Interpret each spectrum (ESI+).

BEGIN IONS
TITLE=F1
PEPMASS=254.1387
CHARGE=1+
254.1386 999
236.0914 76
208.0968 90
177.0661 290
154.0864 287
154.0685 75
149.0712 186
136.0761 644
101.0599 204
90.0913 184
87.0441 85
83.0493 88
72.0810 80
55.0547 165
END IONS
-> Tentative composition C13H20NO4+. (p = 0.59). RT = 83 s.
Peak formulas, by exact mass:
  254.1386 = precursor
  208.0968 = C11H14NO3+ (C2H6O lost)
  154.0864 = C8H12NO2+ (C5H8O2 lost)
  136.0761 = C8H10NO+ (C5H10O3 lost)
  101.0599 = C5H9O2+ (C8H11NO2 lost)
  90.0913 = C4H12NO+ (C9H8O3 lost)
  87.0441 = C4H7O2+ (C9H13NO2 lost)
  83.0493 = C5H7O+ (C8H13NO3 lost)
  72.0810 = C4H10N+ (C9H10O4 lost)
  55.0547 = C4H7+ (C9H13NO4 lost)

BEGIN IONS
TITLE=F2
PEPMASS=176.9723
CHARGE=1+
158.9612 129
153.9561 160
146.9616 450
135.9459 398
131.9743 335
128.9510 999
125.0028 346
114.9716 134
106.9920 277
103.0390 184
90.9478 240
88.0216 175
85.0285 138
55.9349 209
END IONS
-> Reads as inorganic or metal-containing ion. (p = 0.80). RT = 85 s

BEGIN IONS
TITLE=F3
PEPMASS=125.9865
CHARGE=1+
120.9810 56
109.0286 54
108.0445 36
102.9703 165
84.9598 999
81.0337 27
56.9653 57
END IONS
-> Reads as calcium adduct ion (CaC3H4NO2+). (p = 0.65). RT = 86 s

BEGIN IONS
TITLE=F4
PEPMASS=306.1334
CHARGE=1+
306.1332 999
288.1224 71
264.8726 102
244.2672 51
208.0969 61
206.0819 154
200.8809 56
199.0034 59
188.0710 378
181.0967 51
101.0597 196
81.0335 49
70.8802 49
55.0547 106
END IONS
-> Tentative composition C16H20NO5+. This scan alone may not settle the call. (p = 0.72). RT = 86 s.
Peak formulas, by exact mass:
  306.1332 = precursor
  288.1224 = C16H18NO4+ (H2O lost)
  208.0969 = C11H14NO3+ (C5H6O2 lost)
  206.0819 = C11H12NO3+ (C5H8O2 lost)
  188.0710 = C11H10NO2+ (C5H10O3 lost)
  101.0597 = C5H9O2+
  81.0335 = C5H5O+
  55.0547 = C4H7+

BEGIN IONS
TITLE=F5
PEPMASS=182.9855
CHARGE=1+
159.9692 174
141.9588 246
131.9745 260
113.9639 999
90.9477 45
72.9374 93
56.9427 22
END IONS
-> Reads as inorganic or metal-containing ion. (p = 0.80). RT = 87 s

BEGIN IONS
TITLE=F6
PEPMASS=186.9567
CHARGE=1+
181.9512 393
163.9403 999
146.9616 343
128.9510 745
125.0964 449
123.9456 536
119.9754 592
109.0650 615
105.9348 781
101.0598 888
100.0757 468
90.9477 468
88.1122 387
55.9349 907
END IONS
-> Reads as inorganic or metal-containing ion. (p = 0.80). RT = 87 s

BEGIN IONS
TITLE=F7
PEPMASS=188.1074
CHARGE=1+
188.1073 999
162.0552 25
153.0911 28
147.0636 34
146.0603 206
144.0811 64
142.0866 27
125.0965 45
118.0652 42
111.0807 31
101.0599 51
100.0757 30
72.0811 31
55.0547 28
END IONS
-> Tentative composition C12H14NO+. (p = 0.71). RT = 89 s.
Peak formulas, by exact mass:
  188.1073 = precursor
  146.0603 = C9H8NO+ (C3H6 lost)
  144.0811 = C10H10N+ (C2H4O lost)
  118.0652 = C8H8N+ (C4H6O lost)
  111.0807 = C7H11O+ (C5H3N lost)
  100.0757 = C5H10NO+ (C7H4 lost)
  72.0811 = C4H10N+ (C8H4O lost)
  55.0547 = C4H7+ (C8H7NO lost)

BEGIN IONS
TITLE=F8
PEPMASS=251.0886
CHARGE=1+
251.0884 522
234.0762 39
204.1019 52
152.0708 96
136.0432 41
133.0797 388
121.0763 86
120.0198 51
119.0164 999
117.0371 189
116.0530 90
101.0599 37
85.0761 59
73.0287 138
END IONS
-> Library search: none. Tentative formulas, best first: C9H19N2O2S2+, score 0.22. Small ions: 85.0761 C4H9N2+, 73.0287 C3H5O2+. RT = 92 s

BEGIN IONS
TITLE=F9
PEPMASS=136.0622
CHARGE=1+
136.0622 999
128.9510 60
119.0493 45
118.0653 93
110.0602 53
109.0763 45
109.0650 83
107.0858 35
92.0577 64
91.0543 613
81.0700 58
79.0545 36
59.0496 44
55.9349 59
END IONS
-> Tentative composition C5H6N5+. RT = 92 s

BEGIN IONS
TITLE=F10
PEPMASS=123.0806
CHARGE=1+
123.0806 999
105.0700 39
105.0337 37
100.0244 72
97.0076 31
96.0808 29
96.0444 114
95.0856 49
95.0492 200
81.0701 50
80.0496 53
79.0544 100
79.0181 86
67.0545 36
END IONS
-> C8H11O+; most likely C8H10O as [M+H]+. No structure assigned. (p = 0.83). RT = 93 s.
Peak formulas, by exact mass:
  123.0806 = precursor
  105.0700 = C8H9+ (H2O lost)
  95.0856 = C7H11+ (CO lost)
  95.0492 = C6H7O+ (C2H4 lost)
  81.0701 = C6H9+ (C2H2O lost)
  79.0544 = C6H7+ (C2H4O lost)
  79.0181 = C5H3O+ (C3H8 lost)
  67.0545 = C5H7+ (C3H4O lost)
Chance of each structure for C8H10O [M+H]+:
  1-Phenylethanol, CC(O)c1ccccc1, p=0.12
  2-Phenylethanol, OCCc1ccccc1, p=0.05
  2-Methylbenzyl alcohol, Cc1ccccc1CO, p=0.05
  something else, p=0.78

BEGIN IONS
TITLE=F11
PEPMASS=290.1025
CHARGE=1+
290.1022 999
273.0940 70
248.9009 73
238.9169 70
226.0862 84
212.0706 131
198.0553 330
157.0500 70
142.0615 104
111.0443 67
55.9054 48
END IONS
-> Tentative composition C15H16NO5+. (p = 0.74). RT = 94 s.
Peak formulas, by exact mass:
  290.1022 = precursor
  226.0862 = C14H12NO2+ (CH2O2 + H2O lost)
  212.0706 = C13H10NO2+ (C2H6O3 lost)
  198.0553 = C12H8NO2+ (C3H8O3 lost)
  157.0500 = C7H9O4+ (C8H7NO lost)
  111.0443 = C6H7O2+ (C9H9NO3 lost)
Chance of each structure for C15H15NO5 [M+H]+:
  dimethyl 2-[(8-hydroxyquinolin-2-yl)methyl]propanedioate, COC(=O)C(Cc1ccc2cccc(O)c2n1)C(=O)OC, p=0.20
  something else, p=0.80

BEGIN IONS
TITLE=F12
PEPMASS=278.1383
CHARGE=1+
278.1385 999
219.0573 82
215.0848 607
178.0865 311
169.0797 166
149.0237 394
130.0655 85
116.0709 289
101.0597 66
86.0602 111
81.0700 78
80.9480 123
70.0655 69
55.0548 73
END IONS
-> Tentative composition C15H20NO4+. Another ion of the same compound would help confirm this. (p = 0.81). RT = 97 s.
Peak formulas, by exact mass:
  278.1385 = precursor
  178.0865 = C10H12NO2+ (C5H8O2 lost)
  149.0237 = C8H5O3+ (C7H15NO lost)
  130.0655 = C9H8N+ (C6H12O4 lost)
  116.0709 = C5H10NO2+ (C10H10O2 lost)
  101.0597 = C5H9O2+ (C10H11NO2 lost)
  86.0602 = C4H8NO+ (C11H12O3 lost)
  81.0700 = C6H9+ (C9H11NO4 lost)
  70.0655 = C4H8N+
  55.0548 = C4H7+

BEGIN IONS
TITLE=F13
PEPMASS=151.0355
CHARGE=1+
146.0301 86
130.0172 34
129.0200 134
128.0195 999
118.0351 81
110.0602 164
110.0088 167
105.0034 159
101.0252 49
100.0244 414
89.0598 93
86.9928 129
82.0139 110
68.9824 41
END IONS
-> Reads as magnesium adduct ion (MgC5H7N2O2+). (p = 0.79). RT = 98 s

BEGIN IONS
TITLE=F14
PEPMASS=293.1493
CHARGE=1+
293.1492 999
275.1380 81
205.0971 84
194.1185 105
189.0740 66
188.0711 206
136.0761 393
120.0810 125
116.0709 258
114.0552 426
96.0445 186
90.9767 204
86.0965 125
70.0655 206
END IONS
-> Tentative composition C15H21N2O4+. (p = 0.78). RT = 99 s.
Peak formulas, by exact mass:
  293.1492 = precursor
  205.0971 = C11H13N2O2+ (C4H8O2 lost)
  194.1185 = C11H16NO2+ (C4H5NO2 lost)
  188.0711 = C11H10NO2+ (C4H11NO2 lost)
  136.0761 = C8H10NO+ (C7H11NO3 lost)
  120.0810 = C8H10N+ (C7H11NO4 lost)
  116.0709 = C5H10NO2+ (C10H11NO2 lost)
  114.0552 = C5H8NO2+ (C10H13NO2 lost)
  96.0445 = C5H6NO+ (C10H15NO3 lost)
  86.0965 = C5H12N+
  70.0655 = C4H8N+

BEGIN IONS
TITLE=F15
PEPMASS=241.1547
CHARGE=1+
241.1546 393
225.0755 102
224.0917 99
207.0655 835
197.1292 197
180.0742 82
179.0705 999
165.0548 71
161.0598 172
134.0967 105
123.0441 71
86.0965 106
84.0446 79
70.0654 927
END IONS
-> Tentative composition C12H21N2O3+. Much of the strong signal is not assigned to this ion. RT = 99 s

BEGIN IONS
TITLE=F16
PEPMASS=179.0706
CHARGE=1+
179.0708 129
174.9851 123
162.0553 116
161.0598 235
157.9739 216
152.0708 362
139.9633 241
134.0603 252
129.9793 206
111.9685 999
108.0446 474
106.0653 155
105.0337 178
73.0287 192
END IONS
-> Tentative composition C10H11O3+. Much of the strong signal is not assigned to this ion. RT = 100 s

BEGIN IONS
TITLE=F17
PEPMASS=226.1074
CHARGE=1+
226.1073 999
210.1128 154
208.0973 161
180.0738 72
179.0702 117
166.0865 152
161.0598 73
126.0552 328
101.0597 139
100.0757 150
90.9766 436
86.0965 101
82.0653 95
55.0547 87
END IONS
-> Tentative composition C11H16NO4+. (p = 0.71). RT = 102 s.
Peak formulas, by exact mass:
  226.1073 = precursor
  208.0973 = C11H14NO3+ (H2O lost)
  179.0702 = C10H11O3+ (CH5NO lost)
  166.0865 = C9H12NO2+ (C2H4O2 lost)
  161.0598 = C10H9O2+ (CH7NO2 lost)
  126.0552 = C6H8NO2+ (C5H8O2 lost)
  101.0597 = C5H9O2+ (C6H7NO2 lost)
  100.0757 = C5H10NO+ (C6H6O3 lost)
  86.0965 = C5H12N+ (C6H4O4 lost)
  82.0653 = C5H8N+ (C6H8O4 lost)
  55.0547 = C4H7+ (C7H9NO4 lost)

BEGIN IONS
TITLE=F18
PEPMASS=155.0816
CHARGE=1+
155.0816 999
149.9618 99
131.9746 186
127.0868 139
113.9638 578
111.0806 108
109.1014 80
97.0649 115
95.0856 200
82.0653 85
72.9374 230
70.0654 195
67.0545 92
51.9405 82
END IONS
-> Composition C7H11N2O2+; not identified further. RT = 102 s

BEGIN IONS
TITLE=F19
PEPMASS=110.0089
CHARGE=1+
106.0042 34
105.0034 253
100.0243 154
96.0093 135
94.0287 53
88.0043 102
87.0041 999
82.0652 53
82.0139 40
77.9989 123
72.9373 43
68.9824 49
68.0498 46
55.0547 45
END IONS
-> Reads as magnesium adduct ion (MgC3H4NO2+). (p = 0.94). RT = 103 s

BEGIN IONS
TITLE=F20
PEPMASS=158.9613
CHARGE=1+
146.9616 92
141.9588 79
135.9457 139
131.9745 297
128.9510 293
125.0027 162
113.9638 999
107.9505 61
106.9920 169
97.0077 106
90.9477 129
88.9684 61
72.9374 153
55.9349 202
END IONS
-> Reads as inorganic or metal-containing ion. (p = 0.80). RT = 103 s

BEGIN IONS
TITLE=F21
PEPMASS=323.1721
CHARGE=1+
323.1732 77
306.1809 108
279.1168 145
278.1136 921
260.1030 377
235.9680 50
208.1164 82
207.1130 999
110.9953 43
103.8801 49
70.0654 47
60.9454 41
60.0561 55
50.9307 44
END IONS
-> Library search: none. Tentative formulas, best first: C15H23N4O4+, score 0.10. Neutral losses: C2H7N to 278.1136. RT = 104 s

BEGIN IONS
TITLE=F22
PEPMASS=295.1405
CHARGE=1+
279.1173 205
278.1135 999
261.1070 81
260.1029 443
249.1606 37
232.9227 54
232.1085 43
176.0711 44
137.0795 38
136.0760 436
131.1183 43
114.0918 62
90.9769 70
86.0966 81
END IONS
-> C13H19N4O4+; most likely C13H15N3O4 as [M+NH4]+. No structure assigned. This scan alone may not settle the call. (p = 0.75). RT = 105 s.
Peak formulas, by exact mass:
  278.1135 = C13H16N3O4+ (NH3 lost)
  260.1029 = C13H14N3O3+ (H2O + NH3 lost)
  232.1085 = C12H14N3O2+ (CH5NO2 lost)
  176.0711 = C10H10NO2+ (C3H9N3O2 lost)
  136.0760 = C8H10NO+ (C5H9N3O3 lost)
  131.1183 = C6H15N2O+ (C7H4N2O3 lost)
  114.0918 = C6H12NO+ (C7H7N3O3 lost)
  86.0966 = C5H12N+

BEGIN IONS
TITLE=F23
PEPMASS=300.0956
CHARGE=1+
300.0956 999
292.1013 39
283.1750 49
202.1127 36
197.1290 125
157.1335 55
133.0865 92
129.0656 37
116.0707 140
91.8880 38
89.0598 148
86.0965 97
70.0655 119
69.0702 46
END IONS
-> C13H15N3NaO4+; most likely C13H15N3O4 as [M+Na]+. No structure assigned. Another ion of the same compound would help confirm this. (p = 0.81). RT = 106 s.
Peak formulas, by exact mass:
  300.0956 = precursor
  129.0656 = C5H9N2O2+ (C8H6NNaO2 lost)
  116.0707 = C5H10NO2+ (C8H5N2NaO2 lost)
  89.0598 = C4H9O2+
  86.0965 = C5H12N+
  70.0655 = C4H8N+
  69.0702 = C5H9+

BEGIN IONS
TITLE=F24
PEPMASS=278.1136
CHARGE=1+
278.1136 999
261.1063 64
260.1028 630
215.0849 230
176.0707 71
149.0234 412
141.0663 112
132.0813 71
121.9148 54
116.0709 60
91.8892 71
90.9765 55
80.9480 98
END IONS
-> C13H16N3O4+; most likely C13H15N3O4 as [M+H]+. No structure assigned. This scan alone may not settle the call. (p = 0.74). RT = 106 s.
Peak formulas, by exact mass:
  278.1136 = precursor
  260.1028 = C13H14N3O3+ (H2O lost)
  176.0707 = C10H10NO2+ (C3H6N2O2 lost)
  149.0234 = C8H5O3+ (C5H11N3O lost)
  141.0663 = C6H9N2O2+ (C7H7NO2 lost)
  132.0813 = C9H10N+ (C4H6N2O4 lost)
  116.0709 = C5H10NO2+ (C8H6N2O2 lost)
Chance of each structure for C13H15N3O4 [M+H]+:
  CC(C)CCc1cc(C(=O)O)nc2nc(O)[nH]c(=O)c12, p=0.18
  Cn1c(CCCCC(=O)O)nc2cc([N+](=O)[O-])ccc21 (in silico), p=0.03
  CN1C(=O)C(=O)NCC1CNc1ccc(C(=O)O)cc1, p=0.03
  something else, p=0.76

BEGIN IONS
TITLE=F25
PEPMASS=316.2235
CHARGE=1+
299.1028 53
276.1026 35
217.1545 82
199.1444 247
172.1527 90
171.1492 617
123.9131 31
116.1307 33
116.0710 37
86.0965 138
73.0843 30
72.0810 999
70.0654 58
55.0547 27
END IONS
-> [M+H]+ of C15H29N3O4; probably CC(C)C(N)C(=O)NC(C(=O)NC(C(=O)O)C(C)C)C(C)C or a near isomer. Likely class: Polypeptides. (p = 0.71). RT = 106 s.
Peak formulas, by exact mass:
  217.1545 = C10H21N2O3+ (C5H9NO lost)
  199.1444 = C10H19N2O2+ (C5H11NO2 lost)
  171.1492 = C9H19N2O+ (C6H11NO3 lost)
  86.0965 = C5H12N+
  72.0810 = C4H10N+
  70.0654 = C4H8N+
Chance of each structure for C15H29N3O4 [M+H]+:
  CC(C)C(N)C(=O)NC(C(=O)NC(C(=O)O)C(C)C)C(C)C, p=0.71
  something else, p=0.29

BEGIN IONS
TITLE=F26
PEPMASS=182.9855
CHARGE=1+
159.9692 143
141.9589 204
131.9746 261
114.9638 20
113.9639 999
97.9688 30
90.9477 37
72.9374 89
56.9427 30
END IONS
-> Reads as inorganic or metal-containing ion. (p = 0.80). RT = 109 s

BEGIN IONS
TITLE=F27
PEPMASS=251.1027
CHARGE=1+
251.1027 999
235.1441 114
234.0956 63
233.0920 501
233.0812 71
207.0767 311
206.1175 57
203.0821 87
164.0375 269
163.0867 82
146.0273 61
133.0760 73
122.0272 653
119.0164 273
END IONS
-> C12H15N2O4+; most likely C12H14N2O4 as [M+H]+. No structure assigned. This scan alone may not settle the call. (p = 0.70). RT = 109 s.
Peak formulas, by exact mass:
  251.1027 = precursor
  233.0920 = C12H13N2O3+ (H2O lost)
  207.0767 = C10H11N2O3+ (C2H4O lost)
  203.0821 = C11H11N2O2+ (CH4O2 lost)
  163.0867 = C9H11N2O+ (C3H4O3 lost)
  133.0760 = C8H9N2+ (C4H6O4 lost)

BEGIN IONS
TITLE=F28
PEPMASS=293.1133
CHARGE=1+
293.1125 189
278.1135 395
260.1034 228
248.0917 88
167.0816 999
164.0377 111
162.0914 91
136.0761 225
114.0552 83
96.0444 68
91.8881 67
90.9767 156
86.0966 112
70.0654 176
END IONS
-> Tentative composition C14H17N2O5+. (p = 0.51). RT = 109 s.
Peak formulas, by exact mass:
  293.1125 = precursor
  248.0917 = C13H14NO4+ (CH3NO lost)
  167.0816 = C8H11N2O2+ (C6H6O3 lost)
  162.0914 = C10H12NO+ (C4H5NO4 lost)
  136.0761 = C8H10NO+ (C6H7NO4 lost)
  114.0552 = C5H8NO2+ (C9H9NO3 lost)
  96.0444 = C5H6NO+ (C9H11NO4 lost)
  86.0966 = C5H12N+
  70.0654 = C4H8N+

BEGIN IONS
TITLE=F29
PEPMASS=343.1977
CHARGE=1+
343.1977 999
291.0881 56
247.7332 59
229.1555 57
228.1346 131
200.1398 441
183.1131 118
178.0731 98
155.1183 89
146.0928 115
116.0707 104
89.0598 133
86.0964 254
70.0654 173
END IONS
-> Tentatively Asn-Leu-Pro, CC(C)CC(NC(=O)C(N)CC(N)=O)C(=O)N1CCCC1C(=O)O or a related isomer (C15H26N4O5, [M+H]+). Likely class: Carboxylic acids and derivatives. (p = 0.52). RT = 111 s.
Peak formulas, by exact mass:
  343.1977 = precursor
  229.1555 = C11H21N2O3+ (C4H6N2O2 lost)
  228.1346 = C10H18N3O3+ (C5H9NO2 lost)
  200.1398 = C9H18N3O2+ (C6H9NO3 lost)
  183.1131 = C9H15N2O2+ (C6H12N2O3 lost)
  178.0731 = C9H10N2O2+•
  155.1183 = C8H15N2O+ (C7H12N2O4 lost)
  146.0928 = C5H12N3O2+ (C10H15NO3 lost)
  116.0707 = C5H10NO2+
  89.0598 = C4H9O2+
  86.0964 = C5H12N+
  70.0654 = C4H8N+
Chance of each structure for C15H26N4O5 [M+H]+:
  Asn-Ile-Pro, CCC(C)C(NC(=O)C(N)CC(N)=O)C(=O)N1CCCC1C(=O)O, p=0.27
  Asn-Leu-Pro, CC(C)CC(NC(=O)C(N)CC(N)=O)C(=O)N1CCCC1C(=O)O, p=0.09
  something else, p=0.64
